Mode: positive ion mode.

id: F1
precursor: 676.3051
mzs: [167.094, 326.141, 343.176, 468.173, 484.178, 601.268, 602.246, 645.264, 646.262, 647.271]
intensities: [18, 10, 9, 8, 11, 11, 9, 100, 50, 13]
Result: Mass differences fit CH5N to 645.264. Retention time: 180 s.

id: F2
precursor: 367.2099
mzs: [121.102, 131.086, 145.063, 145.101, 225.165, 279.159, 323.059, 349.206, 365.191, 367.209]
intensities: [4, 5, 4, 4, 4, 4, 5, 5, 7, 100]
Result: Ion formula probably C18H32NaO6+. A better scan would help confirm this. Retention time: 244 s.

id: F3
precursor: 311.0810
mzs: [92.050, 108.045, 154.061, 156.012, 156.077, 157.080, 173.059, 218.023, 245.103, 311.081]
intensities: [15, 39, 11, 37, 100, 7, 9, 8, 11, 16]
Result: [M+H]+ of C12H14N4O4S, probably Sulfadimethoxine, COc1cc(NS(=O)(=O)c2ccc(N)cc2)nc(OC)n1. Class: Benzene and substituted derivatives. Estimated probability 0.79. Retention time: 235 s.
Ranked candidates for C12H14N4O4S [M+H]+: Sulfadimethoxine, COc1cc(NS(=O)(=O)c2ccc(N)cc2)nc(OC)n1 (0.79) | sulphamoprine, COc1cc(OC)nc(NS(=O)(=O)c2ccc(N)cc2)n1 (0.09) | Sulfadoxine, COc1ncnc(NS(=O)(=O)c2ccc(N)cc2)c1OC (0.05) | not listed (0.07)
Assigned peaks: 311.081: precursor | 245.103: C12H13N4O2+ | 218.023: C6H8N3O4S+ | 156.077: C6H10N3O2+ | 156.012: C6H6NO2S+ | 154.061: C6H8N3O2+ | 108.045: C6H6NO+ | 92.050: C6H6N+

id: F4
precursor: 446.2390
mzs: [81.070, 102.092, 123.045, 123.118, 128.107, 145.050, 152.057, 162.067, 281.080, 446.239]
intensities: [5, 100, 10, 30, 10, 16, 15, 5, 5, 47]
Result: Ion formula probably C21H36NO9+. Estimated probability 0.52. Retention time: 183 s.
Ranked candidates for C21H35NO9 [M+H]+: CC1(C)CC(OC(=O)CCC(=O)OCCOC(=O)CCC(=O)O)CC(C)(C)N1CCO (in silico) (0.21) | not listed (0.79)
Assigned peaks: 446.239: precursor | 145.050: C6H9O4+ | 128.107: C7H14NO+ | 123.118: C9H15+ | 102.092: C5H12NO+ | 81.070: C6H9+

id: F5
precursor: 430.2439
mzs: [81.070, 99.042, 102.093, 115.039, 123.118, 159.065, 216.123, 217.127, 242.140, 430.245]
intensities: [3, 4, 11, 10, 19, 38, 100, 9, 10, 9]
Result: [M+H]+ of C21H35NO8, probably COC(=O)CCC(=O)OCCN1C(C)(C)CC(OC(=O)CCC(=O)OC)CC1(C)C. Class: Carboxylic acids and derivatives. Estimated probability 0.77. Retention time: 210 s.
Ranked candidates for C21H35NO8 [M+H]+: COC(=O)CCC(=O)OCCN1C(C)(C)CC(OC(=O)CCC(=O)OC)CC1(C)C (0.77) | not listed (0.23)
Assigned peaks: 430.245: precursor | 242.140: C12H20NO4+ | 216.123: C10H18NO4+ | 159.065: C7H11O4+ | 115.039: C5H7O3+

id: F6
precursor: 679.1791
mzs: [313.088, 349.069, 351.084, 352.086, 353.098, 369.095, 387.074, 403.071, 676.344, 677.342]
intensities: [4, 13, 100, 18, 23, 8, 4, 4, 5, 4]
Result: Ion formula probably C36H32NaO12+. Estimated probability 0.58. Retention time: 213 s.
Assigned peaks: 369.095: C18H18NaO7+ | 351.084: C18H16NaO6+ | 349.069: C18H14NaO6+

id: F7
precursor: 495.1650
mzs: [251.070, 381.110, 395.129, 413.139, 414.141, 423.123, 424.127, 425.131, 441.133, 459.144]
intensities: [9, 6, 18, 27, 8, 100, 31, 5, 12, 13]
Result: Ion formula probably C27H27O9+. Estimated probability 0.52. Retention time: 232 s.
Assigned peaks: 459.144: C27H23O7+ | 441.133: C27H21O6+ | 423.123: C27H19O5+ | 413.139: C26H21O5+ | 395.129: C26H19O4+

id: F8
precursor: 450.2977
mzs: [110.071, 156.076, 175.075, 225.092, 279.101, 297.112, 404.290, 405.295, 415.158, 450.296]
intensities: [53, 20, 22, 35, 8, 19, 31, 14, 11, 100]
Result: Ion formula probably C24H40N3O5+. A better scan would help confirm this. Estimated probability 0.87. Retention time: 251 s.
Assigned peaks: 450.296: precursor | 225.092: C15H13O2+ | 175.075: C11H11O2+ | 156.076: C6H10N3O2+ | 110.071: C5H8N3+

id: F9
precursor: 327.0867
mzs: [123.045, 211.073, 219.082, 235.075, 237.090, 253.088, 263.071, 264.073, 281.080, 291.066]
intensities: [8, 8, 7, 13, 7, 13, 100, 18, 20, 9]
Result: Likely formula C18H14O6 ([M+H]+, ion C18H15O6+). A better scan would help confirm this. Estimated probability 0.77. Retention time: 181 s.
Ranked candidates for C18H14O6 [M+H]+: Fluostatin B, CC1C(=O)c2cc(O)c3c(c2C(O)C1O)C(=O)c1cccc(O)c1-3 (0.19) | Cc1cc(C2CC(O)C(=O)O2)c2c(=O)c3c(O)cccc3oc2c1 (0.03) | not listed (0.78)
Assigned peaks: 291.066: C18H11O4+ | 263.071: C17H11O3+

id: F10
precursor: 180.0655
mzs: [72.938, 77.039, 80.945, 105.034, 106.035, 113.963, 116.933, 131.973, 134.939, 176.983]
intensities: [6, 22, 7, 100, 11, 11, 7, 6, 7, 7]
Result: Ion formula C9H10NO3+; adduct and structure open. Class: Benzene and substituted derivatives. A better scan would help confirm this. Estimated probability 0.97. Retention time: 107 s.
Assigned peaks: 105.034: C7H5O+ | 77.039: C6H5+

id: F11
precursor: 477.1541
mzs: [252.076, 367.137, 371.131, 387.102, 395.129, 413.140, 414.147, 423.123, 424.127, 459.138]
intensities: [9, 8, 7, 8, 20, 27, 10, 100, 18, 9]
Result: Ion formula probably C27H25O8+. A better scan would help confirm this. Estimated probability 0.74. Retention time: 232 s.
Assigned peaks: 423.123: C27H19O5+ | 413.140: C26H21O5+ | 395.129: C26H19O4+ | 387.102: C27H15O3+

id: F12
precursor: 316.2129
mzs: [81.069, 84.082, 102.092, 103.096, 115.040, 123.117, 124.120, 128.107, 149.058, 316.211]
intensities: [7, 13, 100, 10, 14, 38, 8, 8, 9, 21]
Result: Likely formula C16H29NO5 ([M+H]+, ion C16H30NO5+). A better scan would help confirm this. Estimated probability 0.78. Retention time: 158 s.
Ranked candidates for C16H29NO5 [M+H]+: COC(=O)CCC(=O)OCCN1C(C)(C)CC(O)CC1(C)C (0.15) | COC(=O)CCC(=O)OC1CC(C)(C)N(CCO)C(C)(C)C1 (in silico) (0.04) | not listed (0.81)
Assigned peaks: 316.211: precursor | 128.107: C7H14NO+ | 123.117: C9H15+ | 115.040: C5H7O3+ | 102.092: C5H12NO+ | 84.082: C5H10N+ | 81.069: C6H9+

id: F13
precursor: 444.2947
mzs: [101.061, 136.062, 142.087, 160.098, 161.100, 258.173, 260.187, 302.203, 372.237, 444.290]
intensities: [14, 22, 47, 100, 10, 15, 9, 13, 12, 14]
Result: Fragments with one fitting formula: 160.098 C7H14NO3+, 142.087 C7H12NO2+, 136.062 C5H6N5+. Possible markers: 136.062 (protonated adenine). Retention time: 247 s.

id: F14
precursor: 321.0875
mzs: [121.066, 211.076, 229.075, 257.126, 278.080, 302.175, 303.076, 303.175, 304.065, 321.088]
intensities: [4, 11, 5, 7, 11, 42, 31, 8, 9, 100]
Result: Ion formula probably C18H13N2O4+. Retention time: 223 s.

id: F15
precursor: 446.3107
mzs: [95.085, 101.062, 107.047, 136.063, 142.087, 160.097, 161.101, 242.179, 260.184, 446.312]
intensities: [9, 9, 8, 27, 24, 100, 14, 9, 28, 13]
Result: Fragments with one fitting formula: 160.097 C7H14NO3+, 142.087 C7H12NO2+, 95.085 C7H11+. Retention time: 255 s.

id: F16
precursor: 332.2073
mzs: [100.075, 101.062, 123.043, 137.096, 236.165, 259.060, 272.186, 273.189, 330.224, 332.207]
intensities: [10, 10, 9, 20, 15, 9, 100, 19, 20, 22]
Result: Likely formula C16H29NO6 ([M+H]+, ion C16H30NO6+). A better scan would help confirm this. Estimated probability 0.73. Retention time: 188 s.
Assigned peaks: 332.207: precursor | 272.186: C14H26NO4+ | 236.165: C14H22NO2+ | 137.096: C9H13O+ | 100.075: C5H10NO+

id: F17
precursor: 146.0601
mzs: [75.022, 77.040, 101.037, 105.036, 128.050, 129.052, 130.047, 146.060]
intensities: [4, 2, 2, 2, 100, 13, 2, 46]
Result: Ion formula C9H8NO+; adduct and structure open. A better scan would help confirm this. Estimated probability 0.98. Retention time: 184 s.
Assigned peaks: 146.060: precursor | 128.050: C9H6N+

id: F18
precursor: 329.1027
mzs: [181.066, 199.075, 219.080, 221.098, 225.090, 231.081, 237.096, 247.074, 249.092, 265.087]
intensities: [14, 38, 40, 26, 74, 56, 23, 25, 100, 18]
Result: Likely formula C18H16O6 ([M+H]+, ion C18H17O6+). Estimated probability 0.89. Retention time: 221 s.
Assigned peaks: 265.087: C17H13O3+ | 249.092: C17H13O2+ | 231.081: C17H11O+ | 219.080: C16H11O+ | 199.075: C13H11O2+ | 181.066: C13H9O+

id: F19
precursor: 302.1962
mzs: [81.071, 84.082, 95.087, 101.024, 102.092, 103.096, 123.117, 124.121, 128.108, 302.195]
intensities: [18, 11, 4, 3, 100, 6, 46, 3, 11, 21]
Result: [M+H]+ of C15H27NO5; best candidate, uncertain: CC1(C)CC(OC(=O)CCC(=O)O)CC(C)(C)N1CCO. Estimated probability 0.65. Retention time: 63 s.
Ranked candidates for C15H27NO5 [M+H]+: CC1(C)CC(OC(=O)CCC(=O)O)CC(C)(C)N1CCO (0.65) | CC1(C)CC(O)CC(C)(C)N1CCOC(=O)CCC(=O)O (0.05) | CCON1C(C)(C)CC(OC(=O)CCC(=O)O)CC1(C)C (0.04) | CC(O)N1C(C)(C)CC(OC(=O)CCC(=O)O)CC1(C)C (0.03) | not listed (0.23)
Assigned peaks: 302.195: precursor | 128.108: C7H14NO+ | 123.117: C9H15+ | 102.092: C5H12NO+ | 84.082: C5H10N+ | 81.071: C6H9+

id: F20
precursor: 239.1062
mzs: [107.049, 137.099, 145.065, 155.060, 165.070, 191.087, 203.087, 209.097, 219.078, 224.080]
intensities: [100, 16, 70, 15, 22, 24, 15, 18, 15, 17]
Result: Mass differences fit CH2O to 209.097. Candidate ion formulas, none certain: C16H15O2+, score 0.51. Assuming C16H15O2+: main product ions: 209.097 C15H13O+, 165.070 C13H9+, 145.065 C10H9O+, 107.049 C7H7O+. Retention time: 211 s.

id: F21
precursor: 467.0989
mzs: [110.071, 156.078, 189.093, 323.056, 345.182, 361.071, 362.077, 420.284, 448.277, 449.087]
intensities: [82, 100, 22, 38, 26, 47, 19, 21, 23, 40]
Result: Ion formula probably C24H19O10+. A better scan would help confirm this. Retention time: 233 s.

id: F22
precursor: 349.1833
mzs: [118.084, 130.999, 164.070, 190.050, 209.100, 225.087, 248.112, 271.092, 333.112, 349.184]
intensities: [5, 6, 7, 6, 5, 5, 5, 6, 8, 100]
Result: Ion formula probably C14H30NaO8+. Another ion of the same compound would help confirm this. Retention time: 168 s.

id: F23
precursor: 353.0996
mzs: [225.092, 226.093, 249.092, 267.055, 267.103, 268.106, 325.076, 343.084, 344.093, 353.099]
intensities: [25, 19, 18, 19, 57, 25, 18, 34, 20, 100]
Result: Not annotated. Retention time: 224 s.

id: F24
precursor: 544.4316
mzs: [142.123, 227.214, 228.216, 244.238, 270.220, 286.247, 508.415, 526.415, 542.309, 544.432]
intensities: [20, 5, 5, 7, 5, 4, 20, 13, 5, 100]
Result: Fragments with one fitting formula: 142.123 C8H16NO+. Retention time: 253 s.

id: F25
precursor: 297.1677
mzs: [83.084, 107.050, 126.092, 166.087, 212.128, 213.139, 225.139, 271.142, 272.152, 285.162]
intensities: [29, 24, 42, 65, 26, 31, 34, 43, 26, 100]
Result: Likely calcium adduct ion: CaC14H29N2S+. Estimated probability 0.53. Retention time: 249 s.

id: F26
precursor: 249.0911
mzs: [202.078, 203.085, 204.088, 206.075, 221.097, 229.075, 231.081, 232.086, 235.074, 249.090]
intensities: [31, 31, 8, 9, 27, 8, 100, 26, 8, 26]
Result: Ion formula probably C17H13O2+. This spectrum alone may not be enough to confirm it. Estimated probability 0.83. Retention time: 219 s.
Assigned peaks: 249.090: precursor | 231.081: C17H11O+ | 221.097: C16H13O+ | 202.078: C16H10+•

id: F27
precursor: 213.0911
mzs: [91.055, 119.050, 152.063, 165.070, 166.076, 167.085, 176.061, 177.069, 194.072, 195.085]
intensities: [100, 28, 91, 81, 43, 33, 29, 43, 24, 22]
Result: Likely formula C14H12O2 ([M+H]+, ion C14H13O2+). Estimated probability 0.90. Retention time: 235 s.
Ranked candidates for C14H12O2 [M+H]+: 3-[(E)-2-(4-hydroxyphenyl)ethenyl]phenol, Oc1ccc(C=Cc2cccc(O)c2)cc1 (0.08) | stilbene-4,4'-diol, Oc1ccc(C=Cc2ccc(O)cc2)cc1 (0.07) | not listed (0.85)
Assigned peaks: 194.072: C14H10O+• | 176.061: C14H8+• | 167.085: C13H11+ | 165.070: C13H9+ | 152.063: C12H8+• | 119.050: C8H7O+ | 91.055: C7H7+

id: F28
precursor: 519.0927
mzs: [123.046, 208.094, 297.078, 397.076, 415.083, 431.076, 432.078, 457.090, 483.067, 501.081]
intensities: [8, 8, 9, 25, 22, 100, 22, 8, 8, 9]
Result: Likely formula C27H18O11 ([M+H]+, ion C27H19O11+). Retention time: 170 s.

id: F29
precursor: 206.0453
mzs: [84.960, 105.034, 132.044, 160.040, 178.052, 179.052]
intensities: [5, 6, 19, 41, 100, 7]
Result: Ion formula C10H8NO4+; adduct and structure open. A better scan would help confirm this. Retention time: 59 s.

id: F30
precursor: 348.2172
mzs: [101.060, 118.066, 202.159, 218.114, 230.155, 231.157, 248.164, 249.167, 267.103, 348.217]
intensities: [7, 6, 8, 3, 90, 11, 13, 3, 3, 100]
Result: Ion formula C20H30NO4+; adduct and structure open. A better scan would help confirm this. Estimated probability 0.96. Retention time: 228 s.
Assigned peaks: 348.217: precursor | 248.164: C15H22NO2+ | 230.155: C15H20NO+ | 202.159: C14H20N+ | 118.066: C8H8N+ | 101.060: C5H9O2+

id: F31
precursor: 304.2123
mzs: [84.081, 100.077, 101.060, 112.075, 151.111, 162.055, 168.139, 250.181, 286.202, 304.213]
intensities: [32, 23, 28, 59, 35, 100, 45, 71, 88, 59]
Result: Likely formula C15H29NO5 ([M+H]+, ion C15H30NO5+). Class: Fatty Acyls. Estimated probability 0.98. Retention time: 186 s.
Ranked candidates for C15H29NO5 [M+H]+: O=C(O)CCCCCCCC(O)CNCCCCC(=O)O (in silico) (0.11) | not listed (0.89)
Assigned peaks: 304.213: precursor | 286.202: C15H28NO4+ | 250.181: C15H24NO2+ | 168.139: C10H18NO+ | 151.111: C10H15O+ | 112.075: C6H10NO+ | 101.060: C5H9O2+ | 84.081: C5H10N+

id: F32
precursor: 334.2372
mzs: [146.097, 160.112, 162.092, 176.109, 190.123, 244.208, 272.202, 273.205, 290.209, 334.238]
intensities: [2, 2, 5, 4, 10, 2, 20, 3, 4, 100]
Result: Likely formula C20H31NO3 ([M+H]+, ion C20H32NO3+). A better scan would help confirm this. Estimated probability 0.75. Retention time: 254 s.
Ranked candidates for C20H28O3 [M+NH4]+: Gestronol, CC(=O)C1(O)CCC2C3CCC4=CC(=O)CCC4C3CCC21C (0.07) | Nandrolone acetate, CC(=O)OC1CCC2C3CCC4=CC(=O)CCC4C3CCC12C (0.04) | not listed (0.89)
Assigned peaks: 334.238: precursor | 272.202: C18H26NO+ | 190.123: C12H16NO+ | 162.092: C10H12NO+ | 160.112: C11H14N+ | 146.097: C10H12N+

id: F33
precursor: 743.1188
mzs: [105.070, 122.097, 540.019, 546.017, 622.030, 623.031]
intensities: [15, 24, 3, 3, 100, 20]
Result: Fragments with one fitting formula: 122.097 C8H12N+, 105.070 C8H9+. Retention time: 50 s.

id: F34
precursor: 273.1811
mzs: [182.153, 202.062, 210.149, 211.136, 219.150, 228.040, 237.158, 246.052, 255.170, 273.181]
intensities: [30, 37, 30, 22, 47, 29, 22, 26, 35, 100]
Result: Ion formula probably C13H25N2O4+. Retention time: 173 s.

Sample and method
Organism: Ceratotherium simum simum
MS platform: maXis
Preparation in this study: Fecal extracts from a standard methanol extraction; C18 reversed-phase UHPLC with positive-mode LC-MS/MS on a Bruker maXis Impact.
Study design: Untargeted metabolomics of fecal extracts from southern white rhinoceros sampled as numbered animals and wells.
This injection: extract: methanol; method: C18 RP-UHPLC, positive mode, Bruker maXis Impact; material: feces
Data set: SD Zoo - TheWilds - Maxis
